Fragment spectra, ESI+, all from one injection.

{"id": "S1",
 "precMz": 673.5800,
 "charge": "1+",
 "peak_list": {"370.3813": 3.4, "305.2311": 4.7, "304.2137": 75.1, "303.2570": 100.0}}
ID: Tentative composition C45H76NaO2+. The selected precursor is its M+2 isotope peak. RT 28.3 min.

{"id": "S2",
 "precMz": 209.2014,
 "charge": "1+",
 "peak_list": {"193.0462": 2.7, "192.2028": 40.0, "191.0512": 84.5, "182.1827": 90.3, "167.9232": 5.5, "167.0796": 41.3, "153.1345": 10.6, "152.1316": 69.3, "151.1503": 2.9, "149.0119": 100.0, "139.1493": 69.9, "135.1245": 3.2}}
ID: Composition C13H25N2+; not identified further. A better scan would help confirm this. RT 28.5 min.

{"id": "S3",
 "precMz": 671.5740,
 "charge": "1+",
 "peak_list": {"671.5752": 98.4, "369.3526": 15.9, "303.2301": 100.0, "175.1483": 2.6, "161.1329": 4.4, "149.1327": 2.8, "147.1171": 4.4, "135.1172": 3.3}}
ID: Tentatively the lipid CE 18:2 (C45H76O2, [M+Na]+). RT 28.4 min.
Annotated peaks: 671.5752 C45H76NaO2+ (precursor); 369.3526 C27H45+; 303.2301 C18H32NaO2+; 161.1329 C12H17+; 147.1171 C11H15+

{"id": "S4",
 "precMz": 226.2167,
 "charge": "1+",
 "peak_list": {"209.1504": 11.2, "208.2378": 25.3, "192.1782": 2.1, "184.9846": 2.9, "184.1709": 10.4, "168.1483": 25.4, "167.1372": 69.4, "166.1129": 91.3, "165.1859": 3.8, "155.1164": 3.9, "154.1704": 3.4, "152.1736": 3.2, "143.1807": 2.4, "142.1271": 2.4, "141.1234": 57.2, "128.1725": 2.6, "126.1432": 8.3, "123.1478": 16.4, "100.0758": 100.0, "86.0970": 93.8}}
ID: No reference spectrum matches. Formula: undetermined. Mass differences fit C3H6 to 184.1709. Small ions: 100.0758 C5H10NO+, 86.0970 C5H12N+. Possible markers: 86.0970 (leucine or isoleucine immonium). RT 28.7 min.

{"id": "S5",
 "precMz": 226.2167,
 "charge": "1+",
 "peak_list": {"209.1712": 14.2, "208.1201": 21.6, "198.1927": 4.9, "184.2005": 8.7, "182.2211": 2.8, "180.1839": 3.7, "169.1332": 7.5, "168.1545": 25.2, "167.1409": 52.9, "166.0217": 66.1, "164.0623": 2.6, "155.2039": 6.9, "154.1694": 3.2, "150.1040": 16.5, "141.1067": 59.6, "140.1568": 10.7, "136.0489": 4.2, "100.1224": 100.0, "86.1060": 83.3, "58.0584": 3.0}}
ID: Tentative composition C14H28NO+. A better scan would help confirm this. Some main peaks are unassigned, so the spectrum may be mixed. RT 28.4 min.

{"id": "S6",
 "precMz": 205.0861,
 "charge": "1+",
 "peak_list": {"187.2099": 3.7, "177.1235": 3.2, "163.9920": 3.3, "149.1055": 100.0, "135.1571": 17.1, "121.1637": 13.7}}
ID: Tentative composition C12H13O3+. A better scan would help confirm this. Some main peaks are unassigned, so the spectrum may be mixed. RT 28.4 min.

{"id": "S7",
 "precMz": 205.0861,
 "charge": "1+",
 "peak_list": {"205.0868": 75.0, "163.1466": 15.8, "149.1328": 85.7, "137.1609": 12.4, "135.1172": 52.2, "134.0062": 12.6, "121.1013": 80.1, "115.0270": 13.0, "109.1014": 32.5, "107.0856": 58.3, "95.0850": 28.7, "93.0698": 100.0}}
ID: Composition C12H13O3+; not identified further. RT 28.4 min.

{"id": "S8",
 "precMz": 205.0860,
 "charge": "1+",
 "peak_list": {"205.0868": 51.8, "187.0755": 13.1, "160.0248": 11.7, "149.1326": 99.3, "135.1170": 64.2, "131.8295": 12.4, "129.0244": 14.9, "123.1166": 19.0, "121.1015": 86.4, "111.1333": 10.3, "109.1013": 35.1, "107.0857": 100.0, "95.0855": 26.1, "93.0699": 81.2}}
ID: Composition C12H13O3+; not identified further. RT 28.2 min.

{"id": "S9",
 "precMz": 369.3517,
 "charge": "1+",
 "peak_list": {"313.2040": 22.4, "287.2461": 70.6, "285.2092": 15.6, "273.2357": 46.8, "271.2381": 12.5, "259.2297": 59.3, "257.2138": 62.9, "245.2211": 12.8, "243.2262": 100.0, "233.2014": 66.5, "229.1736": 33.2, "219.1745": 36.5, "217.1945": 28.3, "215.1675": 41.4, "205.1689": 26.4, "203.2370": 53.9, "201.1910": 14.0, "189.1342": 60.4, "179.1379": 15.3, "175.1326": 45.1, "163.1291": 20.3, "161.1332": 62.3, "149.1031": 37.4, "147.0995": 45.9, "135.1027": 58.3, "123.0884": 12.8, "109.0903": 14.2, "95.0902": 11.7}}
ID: Composition C27H45+; not identified further. A better scan would help confirm this. Some main peaks are unassigned, so the spectrum may be mixed. RT 28.7 min.

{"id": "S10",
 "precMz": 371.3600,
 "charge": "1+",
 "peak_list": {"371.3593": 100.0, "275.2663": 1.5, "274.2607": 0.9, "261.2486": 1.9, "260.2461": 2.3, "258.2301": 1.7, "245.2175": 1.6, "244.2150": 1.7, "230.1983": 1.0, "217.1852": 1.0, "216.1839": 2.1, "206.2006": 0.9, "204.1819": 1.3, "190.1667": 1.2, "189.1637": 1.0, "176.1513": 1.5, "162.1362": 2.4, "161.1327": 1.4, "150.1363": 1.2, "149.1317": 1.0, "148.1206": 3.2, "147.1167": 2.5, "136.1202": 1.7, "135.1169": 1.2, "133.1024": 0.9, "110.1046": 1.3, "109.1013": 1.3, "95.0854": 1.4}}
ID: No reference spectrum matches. Formula: undetermined. Small ions: 161.1327 C12H17+, 147.1167 C11H15+, 135.1169 C10H15+, 109.1013 C8H13+, 95.0854 C7H11+. RT 28.4 min.

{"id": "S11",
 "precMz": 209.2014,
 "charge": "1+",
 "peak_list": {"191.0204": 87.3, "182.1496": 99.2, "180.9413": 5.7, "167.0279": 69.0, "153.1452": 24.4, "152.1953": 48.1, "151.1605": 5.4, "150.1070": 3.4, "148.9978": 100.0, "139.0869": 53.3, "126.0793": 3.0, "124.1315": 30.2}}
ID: Composition C13H25N2+; not identified further. A better scan would help confirm this. RT 28.7 min.

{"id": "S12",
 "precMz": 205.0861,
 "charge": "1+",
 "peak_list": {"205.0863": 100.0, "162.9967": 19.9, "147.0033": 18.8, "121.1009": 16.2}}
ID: Tentative composition C12H13O3+. A better scan would help confirm this. RT 28.6 min.

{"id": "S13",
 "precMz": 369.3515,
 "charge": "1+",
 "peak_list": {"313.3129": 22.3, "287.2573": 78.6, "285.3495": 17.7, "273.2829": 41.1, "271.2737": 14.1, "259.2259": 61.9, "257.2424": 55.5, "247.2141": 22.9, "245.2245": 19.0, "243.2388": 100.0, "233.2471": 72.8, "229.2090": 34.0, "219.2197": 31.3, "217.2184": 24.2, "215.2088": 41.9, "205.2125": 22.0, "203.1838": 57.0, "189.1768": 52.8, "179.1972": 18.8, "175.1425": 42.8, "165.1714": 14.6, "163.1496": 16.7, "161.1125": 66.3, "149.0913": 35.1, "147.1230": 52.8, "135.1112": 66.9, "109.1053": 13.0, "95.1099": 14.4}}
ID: Composition C27H45+; not identified further. A better scan would help confirm this. Some main peaks are unassigned, so the spectrum may be mixed. RT 28.3 min.

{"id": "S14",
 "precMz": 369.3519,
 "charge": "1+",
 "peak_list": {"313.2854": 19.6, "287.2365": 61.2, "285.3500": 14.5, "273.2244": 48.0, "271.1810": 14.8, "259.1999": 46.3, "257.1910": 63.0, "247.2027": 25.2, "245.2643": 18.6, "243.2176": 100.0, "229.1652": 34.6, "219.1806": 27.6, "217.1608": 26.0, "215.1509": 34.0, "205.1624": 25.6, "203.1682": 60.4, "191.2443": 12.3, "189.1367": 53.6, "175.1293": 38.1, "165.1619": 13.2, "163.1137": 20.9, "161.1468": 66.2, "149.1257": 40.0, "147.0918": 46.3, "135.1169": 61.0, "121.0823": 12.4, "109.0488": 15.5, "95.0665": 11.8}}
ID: Tentative composition C27H45+. A better scan would help confirm this. Some main peaks are unassigned, so the spectrum may be mixed. RT 28.5 min.

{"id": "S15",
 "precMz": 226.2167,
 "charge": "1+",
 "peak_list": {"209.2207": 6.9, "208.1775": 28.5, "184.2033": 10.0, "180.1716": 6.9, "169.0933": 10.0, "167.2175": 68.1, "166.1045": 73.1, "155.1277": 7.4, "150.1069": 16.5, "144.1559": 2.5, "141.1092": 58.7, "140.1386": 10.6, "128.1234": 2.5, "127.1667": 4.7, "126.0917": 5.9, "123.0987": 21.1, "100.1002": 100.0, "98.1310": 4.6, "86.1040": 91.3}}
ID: Tentative composition C14H28NO+. A better scan would help confirm this. Some main peaks are unassigned, so the spectrum may be mixed. RT 28.5 min.

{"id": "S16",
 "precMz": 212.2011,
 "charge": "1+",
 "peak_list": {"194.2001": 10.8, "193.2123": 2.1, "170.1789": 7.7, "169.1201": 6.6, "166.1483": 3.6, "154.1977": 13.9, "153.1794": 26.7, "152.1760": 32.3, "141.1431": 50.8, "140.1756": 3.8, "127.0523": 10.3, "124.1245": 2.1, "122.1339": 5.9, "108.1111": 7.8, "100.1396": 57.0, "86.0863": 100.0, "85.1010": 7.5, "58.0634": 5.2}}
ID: Tentative composition C13H26NO+. Some main peaks are unassigned, so the spectrum may be mixed. RT 28.8 min.

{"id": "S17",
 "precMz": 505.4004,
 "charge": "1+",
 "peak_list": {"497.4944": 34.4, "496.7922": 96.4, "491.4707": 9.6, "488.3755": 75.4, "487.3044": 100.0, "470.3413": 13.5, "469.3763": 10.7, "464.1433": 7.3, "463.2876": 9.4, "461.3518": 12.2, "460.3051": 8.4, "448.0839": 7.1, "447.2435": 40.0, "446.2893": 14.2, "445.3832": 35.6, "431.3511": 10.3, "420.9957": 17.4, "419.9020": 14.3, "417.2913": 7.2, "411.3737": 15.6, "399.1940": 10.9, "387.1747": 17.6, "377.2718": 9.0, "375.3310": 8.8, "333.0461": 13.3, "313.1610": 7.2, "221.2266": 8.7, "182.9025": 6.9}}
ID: Tentative composition C30H53N2O4+. RT 28.4 min.

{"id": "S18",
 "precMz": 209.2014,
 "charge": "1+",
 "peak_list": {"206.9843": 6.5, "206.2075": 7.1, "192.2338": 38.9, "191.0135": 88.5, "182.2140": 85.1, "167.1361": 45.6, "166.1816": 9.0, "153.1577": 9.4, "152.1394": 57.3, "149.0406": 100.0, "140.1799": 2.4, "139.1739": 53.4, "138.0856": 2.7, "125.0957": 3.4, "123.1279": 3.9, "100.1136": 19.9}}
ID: Composition C13H25N2+; not identified further. A better scan would help confirm this. RT 28.4 min.

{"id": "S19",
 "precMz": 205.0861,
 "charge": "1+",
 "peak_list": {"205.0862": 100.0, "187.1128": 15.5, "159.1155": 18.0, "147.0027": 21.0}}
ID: Tentative composition C12H13O3+. A better scan would help confirm this. RT 28.8 min.

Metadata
Species: Homo sapiens
Instrument: LTQ Velos ETD
Material: cerebrospinal fluid
Clinical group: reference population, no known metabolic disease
Method: LC-MS/MS lipidomics, positive mode
Title: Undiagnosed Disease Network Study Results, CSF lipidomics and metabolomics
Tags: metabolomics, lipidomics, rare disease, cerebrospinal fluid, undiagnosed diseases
